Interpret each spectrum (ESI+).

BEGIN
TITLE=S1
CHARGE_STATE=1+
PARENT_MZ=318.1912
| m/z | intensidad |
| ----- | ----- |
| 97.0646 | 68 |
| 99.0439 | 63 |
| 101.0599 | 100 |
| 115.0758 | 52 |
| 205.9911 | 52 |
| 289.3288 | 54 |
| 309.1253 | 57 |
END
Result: Ion formula probably C15H28NO6+. Confidence 0.59. RT 1084 s. Collision energy 30.
Fragment ions: 115.0758 C6H11O2+; 101.0599 C5H9O2+; 99.0439 C5H7O2+; 97.0646 C6H9O+

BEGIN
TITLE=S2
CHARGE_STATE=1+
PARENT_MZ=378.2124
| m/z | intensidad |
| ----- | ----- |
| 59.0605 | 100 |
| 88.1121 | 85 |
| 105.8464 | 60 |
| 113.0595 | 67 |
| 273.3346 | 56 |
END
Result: The ion is C17H32NO8+. A better scan would help confirm this. Some main peaks are unassigned, so the spectrum may be mixed. RT 1083 s. Collision energy 30.

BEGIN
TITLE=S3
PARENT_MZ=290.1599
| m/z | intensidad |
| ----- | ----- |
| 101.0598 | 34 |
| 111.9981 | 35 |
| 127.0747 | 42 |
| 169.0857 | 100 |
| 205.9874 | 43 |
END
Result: Ion formula probably C13H24NO6+. A better scan would help confirm this. Confidence 0.88. The spectrum may be mixed. RT 1083 s. Collision energy 30.
Fragment ions: 169.0857 C9H13O3+; 127.0747 C7H11O2+; 101.0598 C5H9O2+

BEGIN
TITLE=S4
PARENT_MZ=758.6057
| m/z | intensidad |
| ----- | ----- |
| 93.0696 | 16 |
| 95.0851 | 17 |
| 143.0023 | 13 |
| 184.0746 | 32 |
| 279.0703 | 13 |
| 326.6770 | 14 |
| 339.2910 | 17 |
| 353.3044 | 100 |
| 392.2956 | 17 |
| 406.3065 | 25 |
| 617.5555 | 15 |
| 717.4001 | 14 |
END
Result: Likely the lipid PE O-38:2 (C43H84NO7P, [M+H]+). Confidence 0.74. RT 1080 s. Collision energy 30.
Fragment ions: 406.3065 C21H45NO4P+; 353.3044 C22H41O3+; 339.2910 C24H37N+•; 184.0746 C12H10NO+; 95.0851 C7H11+; 93.0696 C7H9+

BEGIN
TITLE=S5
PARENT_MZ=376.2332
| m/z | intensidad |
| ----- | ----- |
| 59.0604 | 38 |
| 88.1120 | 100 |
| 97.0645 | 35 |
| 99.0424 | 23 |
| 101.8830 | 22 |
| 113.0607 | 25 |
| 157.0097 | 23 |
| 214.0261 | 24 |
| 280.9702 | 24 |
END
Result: Ion formula probably C18H34NO7+. This spectrum alone may not be enough to confirm it. RT 1083 s. Collision energy 30.

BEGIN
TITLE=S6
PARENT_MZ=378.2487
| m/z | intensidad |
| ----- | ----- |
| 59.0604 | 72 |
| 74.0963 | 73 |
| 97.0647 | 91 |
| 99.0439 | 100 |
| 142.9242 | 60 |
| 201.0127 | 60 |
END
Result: Ion formula probably C18H36NO7+. A better scan would help confirm this. Confidence 0.88. The spectrum may be mixed. RT 1082 s. Collision energy 30.
Fragment ions: 99.0439 C5H7O2+; 97.0647 C6H9O+; 74.0963 C4H12N+

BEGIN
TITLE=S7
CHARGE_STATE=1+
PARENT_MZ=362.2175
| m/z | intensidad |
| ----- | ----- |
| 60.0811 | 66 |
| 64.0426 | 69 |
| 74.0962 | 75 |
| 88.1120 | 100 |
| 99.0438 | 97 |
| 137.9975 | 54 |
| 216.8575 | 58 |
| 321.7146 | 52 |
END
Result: Ion formula probably C17H32NO7+. A better scan would help confirm this. Confidence 0.70. RT 1083 s. Collision energy 30.
Fragment ions: 99.0438 C5H7O2+

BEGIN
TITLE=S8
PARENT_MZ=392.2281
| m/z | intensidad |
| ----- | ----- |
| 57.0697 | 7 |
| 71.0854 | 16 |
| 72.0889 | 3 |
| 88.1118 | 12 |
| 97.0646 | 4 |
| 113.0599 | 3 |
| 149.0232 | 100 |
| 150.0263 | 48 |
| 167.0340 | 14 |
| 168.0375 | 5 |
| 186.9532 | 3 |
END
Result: Ion formula probably C18H34NO8+. This ion alone may not settle the call. Confidence 0.57. The spectrum may be mixed. RT 1083 s. Collision energy 30.
Fragment ions: 167.0340 C8H7O4+; 149.0232 C8H5O3+; 88.1118 C5H14N+; 71.0854 C5H11+; 57.0697 C4H9+

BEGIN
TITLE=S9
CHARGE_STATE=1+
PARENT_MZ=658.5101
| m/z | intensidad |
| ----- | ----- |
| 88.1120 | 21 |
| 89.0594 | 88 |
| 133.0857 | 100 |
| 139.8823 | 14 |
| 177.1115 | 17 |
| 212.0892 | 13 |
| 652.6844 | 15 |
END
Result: Ion formula probably C33H72NO11+. Likely class: Organooxygen compounds. Confidence 0.63. RT 1083 s. Collision energy 30.
Fragment ions: 177.1115 C8H17O4+; 133.0857 C6H13O3+; 89.0594 C4H9O2+

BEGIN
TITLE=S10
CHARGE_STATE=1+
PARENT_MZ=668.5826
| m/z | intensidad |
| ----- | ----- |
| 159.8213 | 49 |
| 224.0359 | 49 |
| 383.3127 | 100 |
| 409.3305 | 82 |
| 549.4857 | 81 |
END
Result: Ion formula probably C40H78NO6+. A better scan would help confirm this. RT 1083 s. Collision energy 30.

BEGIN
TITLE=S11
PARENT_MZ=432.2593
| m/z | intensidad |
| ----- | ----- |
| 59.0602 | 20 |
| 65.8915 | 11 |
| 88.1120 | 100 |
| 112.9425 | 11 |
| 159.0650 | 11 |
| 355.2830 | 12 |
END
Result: By mass alone: 159.0650 C7H11O4+, 88.1120 C5H14N+, 59.0602 C2H7N2+. No confident formula. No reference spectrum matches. The spectrum may be mixed. RT 1082 s. Collision energy 30.

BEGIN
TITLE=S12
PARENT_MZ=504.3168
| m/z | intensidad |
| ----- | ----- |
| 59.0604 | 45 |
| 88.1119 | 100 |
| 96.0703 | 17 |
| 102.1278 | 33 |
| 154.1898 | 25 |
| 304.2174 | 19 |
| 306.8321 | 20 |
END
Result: By mass alone: 102.1278 C6H16N+, 88.1119 C5H14N+, 59.0604 C2H7N2+. No confident formula. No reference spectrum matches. The spectrum may be mixed. RT 1082 s. Collision energy 30.

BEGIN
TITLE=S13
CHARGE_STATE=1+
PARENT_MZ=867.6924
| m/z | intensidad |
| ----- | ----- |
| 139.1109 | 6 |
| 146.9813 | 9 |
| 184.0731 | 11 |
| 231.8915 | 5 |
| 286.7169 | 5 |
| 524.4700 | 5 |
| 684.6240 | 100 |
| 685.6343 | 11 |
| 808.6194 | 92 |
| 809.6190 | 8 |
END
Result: Likely the lipid SM 43:1;O3 (C48H97N2O7P, [M+Na]+). Confidence 0.79. RT 1084 s. Collision energy 30.
Fragment ions: 808.6194 C45H88NNaO7P+ (C3H9N lost); 684.6240 C43H83NNaO3+; 146.9813 C2H5NaO4P+; 139.1109 C9H15O+

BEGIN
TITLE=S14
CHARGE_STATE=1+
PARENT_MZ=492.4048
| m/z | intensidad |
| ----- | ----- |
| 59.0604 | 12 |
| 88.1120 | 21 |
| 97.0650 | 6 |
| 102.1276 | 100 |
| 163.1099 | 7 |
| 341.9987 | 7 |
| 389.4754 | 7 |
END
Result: Ion formula probably C30H54NO4+. Confidence 0.65. RT 1083 s. Collision energy 30.
Fragment ions: 102.1276 C6H16N+; 97.0650 C6H9O+; 88.1120 C5H14N+

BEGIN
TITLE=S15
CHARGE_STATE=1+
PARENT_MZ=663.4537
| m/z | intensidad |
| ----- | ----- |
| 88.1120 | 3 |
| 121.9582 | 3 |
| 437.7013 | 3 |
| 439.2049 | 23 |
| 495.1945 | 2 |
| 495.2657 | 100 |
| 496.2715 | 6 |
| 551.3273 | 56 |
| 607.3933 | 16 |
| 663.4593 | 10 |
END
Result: Likely Tris(2,4-di-tert-butylphenyl)phosphate, CC(C)(C)c1ccc(OP(=O)(Oc2ccc(C(C)(C)C)cc2C(C)(C)C)Oc2ccc(C(C)(C)C)cc2C(C)(C)C)c(C(C)(C)C)c1 (C42H63O4P, [M+H]+). Likely class: Organic phosphoric acids and derivatives. Confidence 0.80. RT 1082 s. Collision energy 30.
Structure candidates for C42H63O4P [M+H]+, most likely first: Tris(2,4-di-tert-butylphenyl)phosphate, CC(C)(C)c1ccc(OP(=O)(Oc2ccc(C(C)(C)C)cc2C(C)(C)C)Oc2ccc(C(C)(C)C)cc2C(C)(C)C)c(C(C)(C)C)c1 0.80; tris(3,5-ditert-butylphenyl) phosphate, CC(C)(C)c1cc(OP(=O)(Oc2cc(C(C)(C)C)cc(C(C)(C)C)c2)Oc2cc(C(C)(C)C)cc(C(C)(C)C)c2)cc(C(C)(C)C)c1 0.04; something else 0.16
Fragment ions: 663.4593 C42H64O4P+ precursor; 551.3273 C34H48O4P+; 495.2657 C30H40O4P+

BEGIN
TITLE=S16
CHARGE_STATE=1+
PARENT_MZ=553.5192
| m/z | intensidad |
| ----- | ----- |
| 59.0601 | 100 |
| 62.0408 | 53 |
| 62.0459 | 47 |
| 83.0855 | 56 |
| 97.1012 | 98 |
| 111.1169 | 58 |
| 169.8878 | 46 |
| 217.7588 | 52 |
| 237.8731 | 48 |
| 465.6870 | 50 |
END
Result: Ion formula probably C35H69O4+. A better scan would help confirm this. Some main peaks are unassigned, so the spectrum may be mixed. RT 1081 s. Collision energy 30.

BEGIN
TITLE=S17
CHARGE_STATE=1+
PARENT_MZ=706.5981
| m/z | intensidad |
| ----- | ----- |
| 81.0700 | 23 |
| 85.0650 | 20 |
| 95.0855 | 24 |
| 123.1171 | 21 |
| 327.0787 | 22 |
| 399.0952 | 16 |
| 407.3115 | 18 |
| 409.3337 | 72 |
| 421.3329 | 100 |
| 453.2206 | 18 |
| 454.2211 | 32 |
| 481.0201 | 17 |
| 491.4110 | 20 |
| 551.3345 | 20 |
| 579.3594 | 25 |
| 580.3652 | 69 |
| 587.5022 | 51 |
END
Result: Ion formula probably C43H80NO6+. RT 1083 s. Collision energy 30.

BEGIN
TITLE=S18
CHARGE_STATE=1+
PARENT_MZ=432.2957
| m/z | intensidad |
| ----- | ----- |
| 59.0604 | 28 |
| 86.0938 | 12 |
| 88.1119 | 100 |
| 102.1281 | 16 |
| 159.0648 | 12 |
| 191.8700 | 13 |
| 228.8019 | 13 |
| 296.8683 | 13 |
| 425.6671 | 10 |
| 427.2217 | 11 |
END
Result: Ion formula probably C22H42NO7+. A better scan would help confirm this. Confidence 0.88. The spectrum may be mixed. RT 1083 s. Collision energy 30.
Fragment ions: 159.0648 C7H11O4+; 102.1281 C6H16N+; 88.1119 C5H14N+

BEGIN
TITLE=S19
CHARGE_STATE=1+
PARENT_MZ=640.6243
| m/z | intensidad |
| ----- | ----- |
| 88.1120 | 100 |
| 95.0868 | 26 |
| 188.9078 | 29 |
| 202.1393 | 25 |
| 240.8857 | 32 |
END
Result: Ion formula probably C40H82NO4+. A better scan would help confirm this. RT 1080 s. Collision energy 30.

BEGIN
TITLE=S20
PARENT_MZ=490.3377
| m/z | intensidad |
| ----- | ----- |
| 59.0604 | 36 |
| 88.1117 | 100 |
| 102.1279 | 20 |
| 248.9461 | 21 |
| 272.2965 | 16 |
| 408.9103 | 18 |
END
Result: By mass alone: 102.1279 C6H16N+, 88.1117 C5H14N+, 59.0604 C2H7N2+. No confident formula. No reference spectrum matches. The spectrum may be mixed. RT 1083 s. Collision energy 30.

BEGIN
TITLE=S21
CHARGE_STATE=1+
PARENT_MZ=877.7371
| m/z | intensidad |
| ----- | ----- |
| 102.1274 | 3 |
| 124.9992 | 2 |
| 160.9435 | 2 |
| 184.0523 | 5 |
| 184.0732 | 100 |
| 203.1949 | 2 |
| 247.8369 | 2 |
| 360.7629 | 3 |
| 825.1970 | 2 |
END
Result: Ion formula probably C49H102N2O8P+. Confidence 0.65. RT 1080 s. Collision energy 30.
Fragment ions: 184.0732 C5H15NO4P+

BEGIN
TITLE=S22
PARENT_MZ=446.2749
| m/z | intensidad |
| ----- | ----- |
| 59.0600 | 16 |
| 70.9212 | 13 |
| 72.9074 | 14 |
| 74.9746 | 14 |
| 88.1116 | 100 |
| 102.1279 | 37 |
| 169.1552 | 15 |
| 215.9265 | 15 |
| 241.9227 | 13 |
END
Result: By mass alone: 102.1279 C6H16N+, 88.1116 C5H14N+, 59.0600 C2H7N2+. No confident formula. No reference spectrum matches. The spectrum may be mixed. RT 1083 s. Collision energy 30.

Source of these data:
Organism or sample type: Caenorhabditis elegans
Acquired on: Thermo Orbitrap ID-X Tribrid
Study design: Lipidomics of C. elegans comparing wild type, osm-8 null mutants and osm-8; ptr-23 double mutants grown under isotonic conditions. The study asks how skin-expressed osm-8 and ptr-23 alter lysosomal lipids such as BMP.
Method: positive mode lipidomics, C18
Genotype: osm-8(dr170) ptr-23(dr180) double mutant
Time: day 1 adult
Material: whole worms (day 1 adults)
Medium: NGM plates with OP50, 51 mM NaCl
Project: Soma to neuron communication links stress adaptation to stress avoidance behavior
